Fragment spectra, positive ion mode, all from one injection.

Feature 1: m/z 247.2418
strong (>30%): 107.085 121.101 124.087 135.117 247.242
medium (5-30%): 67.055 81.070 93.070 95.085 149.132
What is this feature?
Ion formula C18H31+; adduct and structure open. It comes off at 7.8 min.
Peak assignments: 247.242: C18H31+ precursor; 149.132: C11H17+ loss of C7H14; 135.117: C10H15+; 121.101: C9H13+; 107.085: C8H11+; 95.085: C7H11+; 93.070: C7H9+; 81.070: C6H9+; 67.055: C5H7+

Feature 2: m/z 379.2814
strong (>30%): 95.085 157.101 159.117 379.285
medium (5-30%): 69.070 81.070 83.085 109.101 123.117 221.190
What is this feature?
Probably MG 18:1, C21H40O4, as [M+Na]+. Another ion of the same compound would help confirm this. It comes off at 7.8 min.
Peak assignments: 379.285: C21H40NaO4+ precursor; 221.190: C15H25O+; 159.117: C12H15+; 157.101: C12H13+; 123.117: C9H15+; 109.101: C8H13+; 95.085: C7H11+; 83.085: C6H11+; 81.070: C6H9+; 69.070: C5H9+

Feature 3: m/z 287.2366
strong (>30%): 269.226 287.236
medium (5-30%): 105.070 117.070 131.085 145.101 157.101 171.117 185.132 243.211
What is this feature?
Likely formula C20H32O2 ([M+H-H2O]+, ion C20H31O+). It comes off at 7.8 min.
Peak assignments: 287.236: C20H31O+ precursor; 269.226: C20H29+ loss of H2O; 243.211: C18H27+ loss of C2H4O; 185.132: C14H17+; 171.117: C13H15+; 157.101: C12H13+; 145.101: C11H13+; 131.085: C10H11+; 117.070: C9H9+; 105.070: C8H9+

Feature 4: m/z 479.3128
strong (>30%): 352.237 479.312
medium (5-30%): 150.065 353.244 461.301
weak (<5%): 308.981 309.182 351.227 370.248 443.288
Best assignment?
Ion formula probably C29H44NaO4+. Another ion of the same compound would help confirm this. It comes off at 7.8 min.
Peak assignments: 479.312: C29H44NaO4+ precursor; 461.301: C29H42NaO3+ loss of H2O; 370.248: C22H35NaO3+•; 353.244: C22H34NaO2+; 352.237: C22H33NaO2+•; 309.182: C19H26NaO2+

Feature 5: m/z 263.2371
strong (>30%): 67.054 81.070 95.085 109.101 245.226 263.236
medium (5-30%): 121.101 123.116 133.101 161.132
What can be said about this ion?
Ion formula C18H31O+; adduct and structure open. Likely class: Fatty Acyls. It comes off at 7.9 min.
Peak assignments: 263.236: C18H31O+ precursor; 245.226: C18H29+ loss of H2O; 161.132: C12H17+; 133.101: C10H13+; 123.116: C9H15+; 121.101: C9H13+; 109.101: C8H13+; 95.085: C7H11+; 81.070: C6H9+; 67.054: C5H7+

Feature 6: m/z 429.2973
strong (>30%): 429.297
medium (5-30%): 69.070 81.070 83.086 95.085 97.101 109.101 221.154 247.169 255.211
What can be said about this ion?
Ion formula probably C25H42NaO4+. Another ion of the same compound would help confirm this. It comes off at 7.9 min.
Peak assignments: 429.297: C25H42NaO4+ precursor; 255.211: C19H27+; 247.169: C16H23O2+; 221.154: C14H21O2+; 109.101: C8H13+; 97.101: C7H13+; 95.085: C7H11+; 83.086: C6H11+; 81.070: C6H9+; 69.070: C5H9+

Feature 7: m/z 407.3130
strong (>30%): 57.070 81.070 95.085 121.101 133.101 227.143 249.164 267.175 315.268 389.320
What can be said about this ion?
Small ions: 133.101 C10H13+, 121.101 C9H13+, 95.085 C7H11+, 81.070 C6H9+, 57.070 C4H9+. Formula: undetermined. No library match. It comes off at 8.0 min.

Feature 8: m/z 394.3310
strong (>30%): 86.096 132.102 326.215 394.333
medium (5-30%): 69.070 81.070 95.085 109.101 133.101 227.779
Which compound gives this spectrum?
Probably FA 18:2 amide of leucine, C24H43NO3, as [M+H]+. It comes off at 8.0 min.
Peak assignments: 394.333: C24H44NO3+ precursor; 133.101: C10H13+; 132.102: C6H14NO2+; 109.101: C8H13+; 95.085: C7H11+; 86.096: C5H12N+; 81.070: C6H9+; 69.070: C5H9+

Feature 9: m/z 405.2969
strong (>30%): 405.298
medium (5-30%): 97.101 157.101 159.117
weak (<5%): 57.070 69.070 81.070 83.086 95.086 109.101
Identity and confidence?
Ion formula probably C23H42NaO4+. Another ion of the same compound would help confirm this. It comes off at 8.0 min.
Peak assignments: 405.298: C23H42NaO4+ precursor; 159.117: C12H15+; 157.101: C12H13+; 109.101: C8H13+; 97.101: C7H13+; 95.086: C7H11+; 83.086: C6H11+; 81.070: C6H9+; 69.070: C5H9+; 57.070: C4H9+

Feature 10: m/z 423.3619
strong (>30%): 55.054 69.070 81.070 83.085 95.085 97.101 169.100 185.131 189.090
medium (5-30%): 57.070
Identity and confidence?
Ion formula probably C30H47O+. It comes off at 8.1 min.
Peak assignments: 185.131: C14H17+; 169.100: C13H13+; 97.101: C7H13+; 95.085: C7H11+; 83.085: C6H11+; 81.070: C6H9+; 69.070: C5H9+; 57.070: C4H9+; 55.054: C4H7+

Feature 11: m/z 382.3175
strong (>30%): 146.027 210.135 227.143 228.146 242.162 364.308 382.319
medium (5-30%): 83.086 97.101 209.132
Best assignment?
Ion formula probably C27H41O+. What was isolated is the M+1 isotope of that ion. It comes off at 8.1 min.

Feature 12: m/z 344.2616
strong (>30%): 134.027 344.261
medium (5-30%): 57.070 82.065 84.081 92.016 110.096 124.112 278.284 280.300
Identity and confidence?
Small ions: 124.112 C8H14N+, 110.096 C7H12N+, 84.081 C5H10N+, 82.065 C5H8N+, 57.070 C4H9+. Candidate ion formulas, none certain: C19H38NO2S+ (92% of fragment height). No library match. It comes off at 8.1 min.

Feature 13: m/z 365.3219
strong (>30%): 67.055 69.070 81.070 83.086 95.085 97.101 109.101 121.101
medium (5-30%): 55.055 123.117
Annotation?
Small ions: 123.117 C9H15+, 121.101 C9H13+, 109.101 C8H13+, 97.101 C7H13+, 95.085 C7H11+, 83.086 C6H11+, 81.070 C6H9+, 69.070 C5H9+, 67.055 C5H7+. Formula: undetermined. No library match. It comes off at 8.1 min.

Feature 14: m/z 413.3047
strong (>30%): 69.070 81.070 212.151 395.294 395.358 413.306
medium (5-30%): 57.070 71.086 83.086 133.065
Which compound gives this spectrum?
Likely formula C27H40O3 ([M+H]+, ion C27H41O3+). It comes off at 8.2 min.
Possible structures for C27H40O3 [M+H]+ (probability): Calcipotriol, C=C1C(=CC=C2CCCC3(C)C2CCC3C(C)C=CC(O)C2CC2)CC(O)CC1O 35%; something else 65%
Peak assignments: 413.306: C27H41O3+ precursor; 395.294: C27H39O2+ loss of H2O; 133.065: C9H9O+; 83.086: C6H11+; 81.070: C6H9+; 71.086: C5H11+; 69.070: C5H9+; 57.070: C4H9+

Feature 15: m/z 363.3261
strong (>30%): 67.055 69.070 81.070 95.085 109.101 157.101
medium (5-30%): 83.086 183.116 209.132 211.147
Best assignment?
Tentatively the lipid FA 24:2;O (C24H44O3, [M+H-H2O]+). It comes off at 8.2 min.
Peak assignments: 157.101: C12H13+; 109.101: C8H13+; 95.085: C7H11+; 83.086: C6H11+; 81.070: C6H9+; 69.070: C5H9+; 67.055: C5H7+

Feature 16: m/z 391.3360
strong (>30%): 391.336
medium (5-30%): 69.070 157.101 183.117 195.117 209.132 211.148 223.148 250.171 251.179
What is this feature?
Ion formula probably C29H43+. It comes off at 8.2 min.
Peak assignments: 391.336: C29H43+ precursor; 251.179: C19H23+; 250.171: C19H22+•; 223.148: C17H19+; 211.148: C16H19+; 209.132: C16H17+; 195.117: C15H15+; 183.117: C14H15+; 157.101: C12H13+; 69.070: C5H9+

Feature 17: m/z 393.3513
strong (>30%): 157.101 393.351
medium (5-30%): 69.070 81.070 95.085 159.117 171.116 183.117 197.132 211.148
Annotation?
Ion formula probably C29H45+. A better scan would help confirm this. It comes off at 8.2 min.
Peak assignments: 393.351: C29H45+ precursor; 211.148: C16H19+; 197.132: C15H17+; 183.117: C14H15+; 171.116: C13H15+; 159.117: C12H15+; 157.101: C12H13+; 95.085: C7H11+; 81.070: C6H9+; 69.070: C5H9+

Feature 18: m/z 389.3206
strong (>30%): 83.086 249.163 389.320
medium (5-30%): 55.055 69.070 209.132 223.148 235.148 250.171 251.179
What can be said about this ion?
Ion formula probably C29H41+. It comes off at 8.2 min.
Peak assignments: 389.320: C29H41+ precursor; 251.179: C19H23+; 250.171: C19H22+•; 249.163: C19H21+; 235.148: C18H19+; 223.148: C17H19+; 209.132: C16H17+; 83.086: C6H11+; 69.070: C5H9+; 55.055: C4H7+

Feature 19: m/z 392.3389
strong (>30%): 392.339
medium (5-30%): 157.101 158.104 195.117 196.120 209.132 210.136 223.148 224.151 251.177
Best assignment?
Ion formula probably C29H43+. What was isolated is the M+1 isotope of that ion. It comes off at 8.2 min.

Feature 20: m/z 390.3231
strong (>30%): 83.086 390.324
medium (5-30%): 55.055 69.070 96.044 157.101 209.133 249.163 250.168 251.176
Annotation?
Ion formula probably C29H41+. What was isolated is the M+1 isotope of that ion. It comes off at 8.2 min.

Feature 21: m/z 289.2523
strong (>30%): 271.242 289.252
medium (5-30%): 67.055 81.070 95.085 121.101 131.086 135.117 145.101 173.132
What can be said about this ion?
Likely formula C20H34O2 ([M+H-H2O]+, ion C20H33O+). It comes off at 8.2 min.
Peak assignments: 289.252: C20H33O+ precursor; 271.242: C20H31+ loss of H2O; 173.132: C13H17+; 145.101: C11H13+; 135.117: C10H15+; 131.086: C10H11+; 121.101: C9H13+; 95.085: C7H11+; 81.070: C6H9+; 67.055: C5H7+

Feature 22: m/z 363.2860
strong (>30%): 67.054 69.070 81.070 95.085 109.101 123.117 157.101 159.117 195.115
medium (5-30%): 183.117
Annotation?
Small ions: 159.117 C12H15+, 157.101 C12H13+, 123.117 C9H15+, 109.101 C8H13+, 95.085 C7H11+, 81.070 C6H9+, 69.070 C5H9+, 67.054 C5H7+. Formula: undetermined. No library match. It comes off at 8.2 min.

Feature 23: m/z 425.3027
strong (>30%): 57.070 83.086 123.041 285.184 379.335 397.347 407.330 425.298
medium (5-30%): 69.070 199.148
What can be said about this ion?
Small ions: 83.086 C6H11+, 69.070 C5H9+. Formula: undetermined. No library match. It comes off at 8.2 min.

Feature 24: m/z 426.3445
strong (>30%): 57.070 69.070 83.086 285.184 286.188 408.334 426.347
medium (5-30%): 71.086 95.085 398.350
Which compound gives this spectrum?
Ion formula C29H45O2+; adduct and structure open. Likely class: Steroids and steroid derivatives. What was isolated is the M+1 isotope of that ion. It comes off at 8.3 min.

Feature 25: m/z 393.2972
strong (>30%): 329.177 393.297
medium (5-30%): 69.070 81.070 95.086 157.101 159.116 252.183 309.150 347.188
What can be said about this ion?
Ion formula probably C22H42NaO4+. Another ion of the same compound would help confirm this. It comes off at 8.3 min.

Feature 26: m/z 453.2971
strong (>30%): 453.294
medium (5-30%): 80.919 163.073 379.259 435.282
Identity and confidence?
Ion formula probably C27H42NaO4+. Another ion of the same compound would help confirm this. It comes off at 8.3 min.

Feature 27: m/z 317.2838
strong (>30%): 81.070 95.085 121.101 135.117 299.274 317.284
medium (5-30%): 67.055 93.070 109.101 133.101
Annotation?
Ion formula C22H37O+; adduct and structure open. It comes off at 8.3 min.
Peak assignments: 317.284: C22H37O+ precursor; 135.117: C10H15+; 133.101: C10H13+; 121.101: C9H13+; 109.101: C8H13+; 95.085: C7H11+; 93.070: C7H9+; 81.070: C6H9+; 67.055: C5H7+

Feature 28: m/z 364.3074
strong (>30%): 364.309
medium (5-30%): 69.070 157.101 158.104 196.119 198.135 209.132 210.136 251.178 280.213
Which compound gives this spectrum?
Small ions: 157.101 C12H13+, 69.070 C5H9+. Formula: undetermined. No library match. It comes off at 8.3 min.

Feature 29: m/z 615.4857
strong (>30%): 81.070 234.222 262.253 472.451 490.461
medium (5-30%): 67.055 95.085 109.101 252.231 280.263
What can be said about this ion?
Small ions: 109.101 C8H13+, 95.085 C7H11+, 81.070 C6H9+, 67.055 C5H7+. Formula: undetermined. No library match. It comes off at 8.3 min.

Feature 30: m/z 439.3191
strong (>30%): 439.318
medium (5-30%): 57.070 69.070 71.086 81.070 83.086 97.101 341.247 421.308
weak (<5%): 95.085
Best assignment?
Likely formula C29H42O3 ([M+H]+, ion C29H43O3+). A better scan would help confirm this. It comes off at 8.4 min.
Possible structures for C29H42O3 [M+H]+ (probability): bis(3,5-ditert-butyl-4-hydroxyphenyl)methanone, CC(C)(C)c1cc(C(=O)c2cc(C(C)(C)C)c(O)c(C(C)(C)C)c2)cc(C(C)(C)C)c1O 25%; (2,4-ditert-butylphenyl) 3,5-ditert-butyl-4-hydroxybenzoate, CC(C)(C)c1ccc(OC(=O)c2cc(C(C)(C)C)c(O)c(C(C)(C)C)c2)c(C(C)(C)C)c1 15%; bis(2,6-ditert-butyl-4-hydroxyphenyl)methanone, CC(C)(C)c1cc(O)cc(C(C)(C)C)c1C(=O)c1c(C(C)(C)C)cc(O)cc1C(C)(C)C 5%; bis(2,5-ditert-butyl-4-hydroxyphenyl)methanone, CC(C)(C)c1cc(C(=O)c2cc(C(C)(C)C)c(O)cc2C(C)(C)C)c(C(C)(C)C)cc1O 3%; bis(2,3-ditert-butyl-4-hydroxyphenyl)methanone, CC(C)(C)c1c(O)ccc(C(=O)c2ccc(O)c(C(C)(C)C)c2C(C)(C)C)c1C(C)(C)C 3%; something else 49%
Peak assignments: 439.318: C29H43O3+ precursor; 341.247: C23H33O2+ loss of C6H10O; 97.101: C7H13+; 95.085: C7H11+; 83.086: C6H11+; 81.070: C6H9+; 71.086: C5H11+; 69.070: C5H9+; 57.070: C4H9+

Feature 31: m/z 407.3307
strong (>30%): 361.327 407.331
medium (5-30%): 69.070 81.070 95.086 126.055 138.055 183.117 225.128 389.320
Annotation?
Ion formula probably C29H43O+. Possibly formed in the source. It comes off at 8.4 min.
Peak assignments: 407.331: C29H43O+ precursor; 389.320: C29H41+ loss of H2O; 225.128: C16H17O+; 183.117: C14H15+; 95.086: C7H11+; 81.070: C6H9+; 69.070: C5H9+

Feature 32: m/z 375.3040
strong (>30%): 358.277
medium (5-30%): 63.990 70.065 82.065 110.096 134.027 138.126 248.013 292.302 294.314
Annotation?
Ion formula C28H39+; adduct and structure open. A better scan would help confirm this. It comes off at 8.4 min.

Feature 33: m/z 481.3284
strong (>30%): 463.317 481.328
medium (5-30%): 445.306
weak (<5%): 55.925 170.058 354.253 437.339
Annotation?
Ion formula probably C29H46NaO4+. Another ion of the same compound would help confirm this. It comes off at 8.5 min.
Peak assignments: 481.328: C29H46NaO4+ precursor; 463.317: C29H44NaO3+ loss of H2O

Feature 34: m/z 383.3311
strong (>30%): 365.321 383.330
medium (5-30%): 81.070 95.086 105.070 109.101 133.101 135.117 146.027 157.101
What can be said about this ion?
Ion formula C27H43O+; adduct and structure open. Likely class: Steroids and steroid derivatives. It comes off at 8.5 min.
Peak assignments: 383.330: C27H43O+ precursor; 157.101: C12H13+; 135.117: C10H15+; 133.101: C10H13+; 109.101: C8H13+; 105.070: C8H9+; 95.086: C7H11+; 81.070: C6H9+

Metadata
Source given for the study: environmental samples
Mass spectrometer: Q Exactive
Method: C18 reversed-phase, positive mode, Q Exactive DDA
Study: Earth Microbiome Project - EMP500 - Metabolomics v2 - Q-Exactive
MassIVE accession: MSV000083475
